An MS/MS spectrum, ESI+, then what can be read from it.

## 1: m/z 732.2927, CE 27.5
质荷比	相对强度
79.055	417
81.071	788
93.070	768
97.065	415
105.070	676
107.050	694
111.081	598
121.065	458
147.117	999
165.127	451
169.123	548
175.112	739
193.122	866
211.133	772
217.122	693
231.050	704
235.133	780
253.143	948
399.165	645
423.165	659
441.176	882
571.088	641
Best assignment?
Small ions: 169.123 C10H17O2+, 165.127 C11H17O+, 147.117 C11H15+, 121.065 C8H9O+, 111.081 C7H11O+, 107.050 C7H7O+, 105.070 C8H9+, 97.065 C6H9O+, 93.070 C7H9+, 81.071 C6H9+, 79.055 C6H7+. No confident formula. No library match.

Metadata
Source given for the study: Platycodon grandiflorus
Instrument: Q Exactive
Study: Reference metabolome of Platycodon grandiflorus, several tissues, redundant spectra removed
